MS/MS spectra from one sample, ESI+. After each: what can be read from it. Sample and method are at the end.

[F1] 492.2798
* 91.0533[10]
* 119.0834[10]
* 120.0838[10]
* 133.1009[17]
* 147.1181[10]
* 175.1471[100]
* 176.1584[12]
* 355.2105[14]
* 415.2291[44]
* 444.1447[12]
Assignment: Likely formula C23H38O10 ([M+NH4]+, ion C23H42NO10+). This scan alone may not settle the call. It comes off at 332 s.
Peaks:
- 415.2291: C21H35O8+
- 355.2105: C19H31O6+
- 175.1471: C13H19+
- 133.1009: C10H13+
- 91.0533: C7H7+

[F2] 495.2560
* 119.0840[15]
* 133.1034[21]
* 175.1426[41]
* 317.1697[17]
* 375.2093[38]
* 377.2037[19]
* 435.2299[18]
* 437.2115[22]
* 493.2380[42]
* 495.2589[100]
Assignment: No annotation. It comes off at 329 s.

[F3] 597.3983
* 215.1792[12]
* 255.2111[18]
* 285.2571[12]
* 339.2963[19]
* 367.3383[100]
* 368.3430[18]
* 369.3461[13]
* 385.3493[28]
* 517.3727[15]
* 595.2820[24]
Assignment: Tentative composition C33H57O9+. It comes off at 330 s.

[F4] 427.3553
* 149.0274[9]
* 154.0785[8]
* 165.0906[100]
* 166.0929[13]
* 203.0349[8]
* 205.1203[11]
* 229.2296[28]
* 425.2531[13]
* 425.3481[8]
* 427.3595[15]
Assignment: Unassigned. It comes off at 330 s.

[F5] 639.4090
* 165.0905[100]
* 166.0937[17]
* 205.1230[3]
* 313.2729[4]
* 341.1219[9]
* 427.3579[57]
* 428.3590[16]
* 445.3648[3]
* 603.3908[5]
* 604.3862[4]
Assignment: Likely formula C35H58O10 ([M+H]+, ion C35H59O10+). It comes off at 329 s.
Peaks:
- 427.3579: C29H47O2+
- 341.1219: C16H21O8+
- 165.0905: C10H13O2+

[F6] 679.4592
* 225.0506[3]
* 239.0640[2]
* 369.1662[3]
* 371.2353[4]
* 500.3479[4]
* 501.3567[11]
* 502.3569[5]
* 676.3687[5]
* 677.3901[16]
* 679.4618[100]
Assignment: Tentative composition C33H68NaO12+. This ion alone may not settle the call. It comes off at 324 s.

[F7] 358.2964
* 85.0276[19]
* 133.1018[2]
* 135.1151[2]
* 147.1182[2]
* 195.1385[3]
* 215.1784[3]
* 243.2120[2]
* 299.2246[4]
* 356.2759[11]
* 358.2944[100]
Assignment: Tentative composition C20H40NO4+. This scan alone may not settle the call. It comes off at 331 s.

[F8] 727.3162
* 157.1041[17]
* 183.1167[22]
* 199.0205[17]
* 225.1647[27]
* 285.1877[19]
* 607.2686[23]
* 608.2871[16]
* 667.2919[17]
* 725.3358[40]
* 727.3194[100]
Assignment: Losses from the precursor: C2H4O2 to 667.2919. It comes off at 333 s.

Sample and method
Source: Homo sapiens
MS platform: maXis
Study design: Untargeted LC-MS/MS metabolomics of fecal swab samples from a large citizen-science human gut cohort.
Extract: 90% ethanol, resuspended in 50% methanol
Clinical group: unhealthy (not otherwise specified)
Material: feces
Project: AmericanGut3K dataset
Tags: Fecal
Repository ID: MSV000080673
